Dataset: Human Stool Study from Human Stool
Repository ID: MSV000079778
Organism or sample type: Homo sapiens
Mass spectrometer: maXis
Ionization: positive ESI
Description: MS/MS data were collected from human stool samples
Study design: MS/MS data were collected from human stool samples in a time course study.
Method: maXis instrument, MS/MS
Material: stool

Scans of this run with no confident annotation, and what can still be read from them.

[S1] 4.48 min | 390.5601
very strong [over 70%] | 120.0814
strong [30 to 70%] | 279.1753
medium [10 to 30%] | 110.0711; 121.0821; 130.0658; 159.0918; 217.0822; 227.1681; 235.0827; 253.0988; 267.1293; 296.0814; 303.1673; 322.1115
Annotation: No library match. No confident formula. Low-mass fragments fit 159.0918 C10H11N2+, 130.0658 C9H8N+, 120.0814 C8H10N+.

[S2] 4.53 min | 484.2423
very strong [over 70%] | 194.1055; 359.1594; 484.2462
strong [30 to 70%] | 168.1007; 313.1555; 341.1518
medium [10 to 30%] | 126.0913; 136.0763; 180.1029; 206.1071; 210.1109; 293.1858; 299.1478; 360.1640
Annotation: Ion formula probably C26H34N3O6+. This scan alone may not settle the call. (p = 0.88).
Peak formulas, by exact mass: 126.0913: C7H12NO+; 136.0763: C8H10NO+; 180.1029: C10H14NO2+; 194.1055: C10H14N2O2+•; 206.1071: C11H14N2O2+•; 293.1858: C16H25N2O3+ (loss of C10H9NO3); 313.1555: C18H21N2O3+ (loss of C8H13NO3); 341.1518: C19H21N2O4+ (loss of C7H13NO2); 359.1594: C19H23N2O5+ (loss of C7H11NO); 484.2462: C26H34N3O6+ (precursor)

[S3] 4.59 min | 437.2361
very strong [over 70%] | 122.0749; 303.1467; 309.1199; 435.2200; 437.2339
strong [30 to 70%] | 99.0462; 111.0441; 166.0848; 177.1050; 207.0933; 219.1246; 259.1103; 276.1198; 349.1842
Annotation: Ion formula probably C18H38NaO10+. This scan alone may not settle the call. Much of the strong signal is not assigned to this ion.

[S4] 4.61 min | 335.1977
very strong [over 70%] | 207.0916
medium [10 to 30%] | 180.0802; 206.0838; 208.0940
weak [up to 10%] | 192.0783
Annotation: Likely CN1CCN(Cc2ccc(-c3ccccc3-c3nn[nH]n3)cc2)CC1 (C19H22N6, [M+H]+). Likely class: Benzene and substituted derivatives. (p = 0.75).
Peak formulas, by exact mass: 180.0802: C13H10N+ (loss of C6H13N5); 206.0838: C14H10N2+•; 207.0916: C14H11N2+ (loss of C5H12N4)
Structure candidates for C19H22N6 [M+H]+, most likely first: CN1CCN(Cc2ccc(-c3ccccc3-c3nn[nH]n3)cc2)CC1: 0.75; CCCCC(N)=NCc1ccc(-c2ccccc2-c2nn[nH]n2)cc1: 0.03; none of these: 0.22

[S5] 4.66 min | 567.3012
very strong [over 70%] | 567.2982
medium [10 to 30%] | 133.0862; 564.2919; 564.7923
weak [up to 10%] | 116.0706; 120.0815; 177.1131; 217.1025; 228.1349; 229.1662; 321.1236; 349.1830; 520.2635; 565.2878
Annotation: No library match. No confident formula. Low-mass fragments fit 120.0815 C8H10N+, 116.0706 C5H10NO2+.

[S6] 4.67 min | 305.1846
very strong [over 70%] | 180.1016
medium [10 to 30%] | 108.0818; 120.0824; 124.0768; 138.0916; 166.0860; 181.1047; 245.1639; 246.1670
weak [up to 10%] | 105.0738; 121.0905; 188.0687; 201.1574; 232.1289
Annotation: C17H25N2O3+; most likely C17H24N2O3 as [M+H]+. No structure assigned. This scan alone may not settle the call. (p = 0.72).
Peak formulas, by exact mass: 108.0818: C7H10N+ (loss of C10H15NO3); 124.0768: C7H10NO+ (loss of C10H15NO2); 138.0916: C8H12NO+ (loss of C9H13NO2); 166.0860: C9H12NO2+ (loss of C8H13NO); 180.1016: C10H14NO2+ (loss of C7H11NO); 245.1639: C15H21N2O+ (loss of C2H4O2)

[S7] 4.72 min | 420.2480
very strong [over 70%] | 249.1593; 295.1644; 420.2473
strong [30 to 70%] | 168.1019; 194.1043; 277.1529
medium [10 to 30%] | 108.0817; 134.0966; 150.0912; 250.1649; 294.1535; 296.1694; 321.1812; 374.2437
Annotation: Ion formula probably C22H34N3O5+. (p = 0.75).
Peak formulas, by exact mass: 108.0817: C7H10N+; 134.0966: C9H12N+; 150.0912: C9H12NO+; 168.1019: C9H14NO2+; 194.1043: C7H16NO5+; 249.1593: C14H21N2O2+ (loss of C8H13NO3); 295.1644: C15H23N2O4+ (loss of C7H11NO); 321.1812: C17H25N2O4+ (loss of C5H9NO); 374.2437: C21H32N3O3+ (loss of CH2O2); 420.2473: C22H34N3O5+ (precursor)

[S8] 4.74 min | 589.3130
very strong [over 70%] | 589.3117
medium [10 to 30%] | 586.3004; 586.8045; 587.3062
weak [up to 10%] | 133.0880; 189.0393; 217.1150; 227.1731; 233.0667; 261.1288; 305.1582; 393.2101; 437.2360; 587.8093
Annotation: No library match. No confident formula.

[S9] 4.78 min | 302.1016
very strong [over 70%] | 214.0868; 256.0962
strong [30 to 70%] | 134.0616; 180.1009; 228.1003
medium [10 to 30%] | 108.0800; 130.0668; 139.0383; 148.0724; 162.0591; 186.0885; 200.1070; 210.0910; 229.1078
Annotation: C16H16NO5+; most likely C16H15NO5 as [M+H]+. No structure assigned.

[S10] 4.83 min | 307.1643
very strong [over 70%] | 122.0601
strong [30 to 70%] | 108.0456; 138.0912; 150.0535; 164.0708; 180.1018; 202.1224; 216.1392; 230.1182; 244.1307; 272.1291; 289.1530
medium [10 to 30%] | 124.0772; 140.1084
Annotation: C16H23N2O4+; most likely C16H22N2O4 as [M+H]+. No structure assigned. (p = 0.85).
Peak formulas, by exact mass: 108.0456: C6H6NO+ (loss of C10H17NO3); 122.0601: C7H8NO+ (loss of C9H15NO3); 124.0772: C7H10NO+ (loss of C9H13NO3); 138.0912: C8H12NO+ (loss of C8H11NO3); 140.1084: C8H14NO+ (loss of C8H9NO3); 164.0708: C9H10NO2+ (loss of C7H13NO2); 180.1018: C10H14NO2+ (loss of C6H9NO2); 202.1224: C13H16NO+ (loss of C3H7NO3); 216.1392: C14H18NO+ (loss of C2H5NO3); 230.1182: C14H16NO2+ (loss of C2H7NO2); 272.1291: C16H18NO3+ (loss of H2O + NH3)

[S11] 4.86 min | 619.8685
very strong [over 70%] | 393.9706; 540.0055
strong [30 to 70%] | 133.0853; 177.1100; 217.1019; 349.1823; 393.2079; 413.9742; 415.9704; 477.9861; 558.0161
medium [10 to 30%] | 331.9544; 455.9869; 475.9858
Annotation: Reads as inorganic or metal-containing ion. This scan alone may not settle the call. (p = 0.78)

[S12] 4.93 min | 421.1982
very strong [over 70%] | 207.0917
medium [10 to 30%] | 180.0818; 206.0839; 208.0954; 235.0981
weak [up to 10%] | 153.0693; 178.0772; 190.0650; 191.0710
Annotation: C22H25N6O3+; most likely C22H24N6O3 as [M+H]+. No structure assigned. (p = 0.72).
Peak formulas, by exact mass: 153.0693: C12H9+; 180.0818: C13H10N+; 190.0650: C14H8N+; 191.0710: C11H11O3+; 206.0839: C14H10N2+•; 207.0917: C14H11N2+; 235.0981: C14H11N4+ (loss of C8H14N2O3)

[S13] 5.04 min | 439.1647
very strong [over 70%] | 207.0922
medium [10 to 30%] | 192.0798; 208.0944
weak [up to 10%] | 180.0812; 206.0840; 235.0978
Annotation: [M+H]+ of C22H23ClN6O2; a weak lead is CC(O)CCc1nc(Cl)c(CO)n1Cc1ccc(-c2ccccc2-c2nn[nH]n2)cc1 or something close to it. (p = 0.52).
Peak formulas, by exact mass: 180.0812: C13H10N+; 192.0798: C8H15ClNO2+; 207.0922: C14H11N2+
Structure candidates for C22H23ClN6O2 [M+H]+, most likely first: CC(O)CCc1nc(Cl)c(CO)n1Cc1ccc(-c2ccccc2-c2nn[nH]n2)cc1: 0.28; CCCC(O)c1nc(Cl)c(CO)n1Cc1ccc(-c2ccccc2-c2nn[nH]n2)cc1: 0.06; none of these: 0.66

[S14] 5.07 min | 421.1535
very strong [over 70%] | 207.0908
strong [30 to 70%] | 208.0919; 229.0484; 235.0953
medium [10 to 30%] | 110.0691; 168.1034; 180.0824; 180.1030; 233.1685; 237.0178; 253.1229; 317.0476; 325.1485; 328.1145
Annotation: Ion formula probably C22H22ClN6O+. This scan alone may not settle the call. Much of the strong signal is not assigned to this ion.

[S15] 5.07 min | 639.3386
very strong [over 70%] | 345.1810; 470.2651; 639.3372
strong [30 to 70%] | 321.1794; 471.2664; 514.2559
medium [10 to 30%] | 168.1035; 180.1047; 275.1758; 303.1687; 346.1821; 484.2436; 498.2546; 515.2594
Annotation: C34H47N4O8+; most likely C34H46N4O8 as [M+H]+. No structure assigned. (p = 0.76).
Peak formulas, by exact mass: 168.1035: C9H14NO2+; 275.1758: C16H23N2O2+; 345.1810: C19H25N2O4+; 470.2651: C26H36N3O5+ (loss of C8H11NO3); 484.2436: C26H34N3O6+ (loss of C8H13NO2); 498.2546: C31H34N2O4+•; 514.2559: C27H36N3O7+ (loss of C7H11NO); 639.3372: C34H47N4O8+ (precursor)

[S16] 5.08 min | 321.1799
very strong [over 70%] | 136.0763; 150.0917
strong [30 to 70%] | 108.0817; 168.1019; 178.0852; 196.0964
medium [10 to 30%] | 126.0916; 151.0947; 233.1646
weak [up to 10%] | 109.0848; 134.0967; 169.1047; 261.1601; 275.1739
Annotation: C17H25N2O4+; most likely C17H24N2O4 as [M+H]+. No structure assigned. (p = 0.89).
Peak formulas, by exact mass: 108.0817: C7H10N+; 126.0916: C7H12NO+ (loss of C10H13NO3); 134.0967: C9H12N+ (loss of C8H13NO4); 136.0763: C8H10NO+ (loss of C9H15NO3); 150.0917: C9H12NO+ (loss of C8H13NO3); 168.1019: C9H14NO2+ (loss of C8H11NO2); 196.0964: C10H14NO3+ (loss of C7H11NO); 233.1646: C14H21N2O+ (loss of C3H4O3); 261.1601: C15H21N2O2+ (loss of C2H4O2)

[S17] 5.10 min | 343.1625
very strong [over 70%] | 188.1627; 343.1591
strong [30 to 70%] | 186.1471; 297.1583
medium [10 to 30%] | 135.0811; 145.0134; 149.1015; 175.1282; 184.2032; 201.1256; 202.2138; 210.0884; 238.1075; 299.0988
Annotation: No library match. No confident formula. Precursor loses CH2O2 to 297.1583.

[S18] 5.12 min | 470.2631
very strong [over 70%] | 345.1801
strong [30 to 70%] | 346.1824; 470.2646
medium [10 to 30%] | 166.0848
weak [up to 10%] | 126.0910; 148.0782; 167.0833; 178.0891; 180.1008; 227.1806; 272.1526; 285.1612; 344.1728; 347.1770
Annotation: Ion formula probably C26H36N3O5+. May be an in-source fragment. (p = 0.74).
Peak formulas, by exact mass: 126.0910: C7H12NO+; 227.1806: C17H23+; 285.1612: C17H21N2O2+ (loss of C9H15NO3); 345.1801: C19H25N2O4+ (loss of C7H11NO); 470.2646: C26H36N3O5+ (precursor)

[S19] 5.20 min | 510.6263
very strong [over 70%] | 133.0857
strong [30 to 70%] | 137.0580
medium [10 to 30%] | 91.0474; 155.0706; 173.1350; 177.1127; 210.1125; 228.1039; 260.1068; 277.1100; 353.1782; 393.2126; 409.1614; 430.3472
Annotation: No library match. No confident formula.

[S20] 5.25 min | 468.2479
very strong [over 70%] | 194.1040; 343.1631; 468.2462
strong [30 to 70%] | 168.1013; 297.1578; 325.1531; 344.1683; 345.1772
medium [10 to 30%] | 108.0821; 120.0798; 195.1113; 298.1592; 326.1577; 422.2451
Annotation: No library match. No confident formula. Precursor loses CH2O2 to 422.2451. Low-mass fragments fit 108.0821 C7H10N+.

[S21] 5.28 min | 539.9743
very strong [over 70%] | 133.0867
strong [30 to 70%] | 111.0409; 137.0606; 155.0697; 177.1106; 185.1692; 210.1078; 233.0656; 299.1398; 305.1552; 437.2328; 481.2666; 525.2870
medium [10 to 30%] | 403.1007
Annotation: Ion formula probably C10H17N5O13P3S+.

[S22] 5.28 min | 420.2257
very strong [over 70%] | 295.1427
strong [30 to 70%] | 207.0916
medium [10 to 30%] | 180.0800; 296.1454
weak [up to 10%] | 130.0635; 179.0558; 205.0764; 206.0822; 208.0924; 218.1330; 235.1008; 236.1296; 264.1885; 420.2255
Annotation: Ion formula probably C25H30N3O3+. This scan alone may not settle the call.

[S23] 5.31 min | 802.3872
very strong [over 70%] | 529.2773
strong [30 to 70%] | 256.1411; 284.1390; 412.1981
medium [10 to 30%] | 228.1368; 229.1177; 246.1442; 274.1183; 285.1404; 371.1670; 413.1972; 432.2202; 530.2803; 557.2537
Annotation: C40H52N9O9+; most likely C40H51N9O9 as [M+H]+. No structure assigned. Likely class: Carboxylic acids and derivatives. (p = 0.90).
Structure candidates for C40H51N9O9 [M+H]+, most likely first: CC(C)C(NC(=O)C(CCC(N)=O)NC(=O)C(Cc1c[nH]c2ccccc12)NC(=O)C1CCCN1C(=O)C(Cc1c[nH]c2ccccc12)NC(=O)C(N)CO)C(=O)O (in silico): 0.18; none of these: 0.82

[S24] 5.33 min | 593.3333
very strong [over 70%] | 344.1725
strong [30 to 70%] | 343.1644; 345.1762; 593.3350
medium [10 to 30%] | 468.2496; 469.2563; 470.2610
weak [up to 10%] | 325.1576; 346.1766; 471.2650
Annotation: C33H45N4O6+; most likely C33H44N4O6 as [M+H]+. No structure assigned. Likely class: Tetrapyrroles and derivatives. (p = 0.87).
Peak formulas, by exact mass: 468.2496: C26H34N3O5+ (loss of C7H11NO); 469.2563: C28H37O6+ (loss of C5H8N4); 470.2610: C30H34N2O3+•; 593.3350: C33H45N4O6+ (precursor)
Structure candidates for C33H44N4O6 [M+H]+, most likely first: CCC1=C(C)C(=O)NC1CC1=NC(=Cc2[nH]c(CC3NC(=O)C(CC)C3C)c(C)c2CCC(=O)O)C(CCC(=O)O)=C1C (in silico): 0.12; CCC=C(C)C(Cc1[nH]c(C=C2N=C(CC3NC(=O)C(C)=C3CC)C(C)=C2CCC(=O)O)c(CCC(=O)O)c1C)NC=O: 0.04; none of these: 0.84

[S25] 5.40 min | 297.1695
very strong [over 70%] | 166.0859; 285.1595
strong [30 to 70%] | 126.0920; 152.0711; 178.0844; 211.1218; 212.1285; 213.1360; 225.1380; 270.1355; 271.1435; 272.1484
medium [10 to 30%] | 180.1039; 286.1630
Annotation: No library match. No confident formula.

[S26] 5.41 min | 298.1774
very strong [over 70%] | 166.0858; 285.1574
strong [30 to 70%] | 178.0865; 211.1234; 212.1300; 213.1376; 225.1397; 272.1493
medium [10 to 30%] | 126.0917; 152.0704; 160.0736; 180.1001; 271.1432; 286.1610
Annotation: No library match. No confident formula.

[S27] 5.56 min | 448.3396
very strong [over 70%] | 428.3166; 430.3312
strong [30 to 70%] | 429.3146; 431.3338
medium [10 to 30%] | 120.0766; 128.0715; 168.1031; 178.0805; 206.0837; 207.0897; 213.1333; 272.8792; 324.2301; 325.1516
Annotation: Ion formula probably C27H46NO4+. This scan alone may not settle the call. Much of the strong signal is not assigned to this ion.

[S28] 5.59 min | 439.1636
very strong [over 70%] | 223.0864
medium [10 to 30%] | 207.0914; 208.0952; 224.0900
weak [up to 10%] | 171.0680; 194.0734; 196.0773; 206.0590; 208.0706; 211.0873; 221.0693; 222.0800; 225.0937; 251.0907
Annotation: C22H24ClN6O2+; most likely C22H23ClN6O2 as [M+H]+. No structure assigned. Likely class: Phenols. (p = 0.74).
Peak formulas, by exact mass: 194.0734: C11H13ClN+; 196.0773: C13H10NO+; 211.0873: C13H11N2O+; 222.0800: C11H13ClN3+; 223.0864: C14H11N2O+
Structure candidates for C22H23ClN6O2 [M+H]+, most likely first: CCCCc1nc(Cl)c(CO)n1Cc1ccc(-c2ccccc2-c2nn[nH]n2)cc1O (in silico): 0.11; CCCCc1nc(Cl)c(CO)n1Cc1ccc(-c2ccccc2-c2nnn(O)n2)cc1: 0.03; none of these: 0.86

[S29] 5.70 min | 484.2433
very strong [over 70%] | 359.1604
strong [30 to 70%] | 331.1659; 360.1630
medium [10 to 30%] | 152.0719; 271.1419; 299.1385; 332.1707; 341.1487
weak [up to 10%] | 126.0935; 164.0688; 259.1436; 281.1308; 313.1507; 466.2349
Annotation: Ion formula probably C26H34N3O6+. (p = 0.66).
Peak formulas, by exact mass: 152.0719: C8H10NO2+; 259.1436: C15H19N2O2+; 271.1419: C13H21NO5+•; 281.1308: C17H17N2O2+; 299.1385: C17H19N2O3+ (loss of C9H15NO3); 331.1659: C18H23N2O4+ (loss of C8H11NO2); 341.1487: C19H21N2O4+ (loss of C7H13NO2); 359.1604: C19H23N2O5+ (loss of C7H11NO); 466.2349: C26H32N3O5+ (loss of H2O)
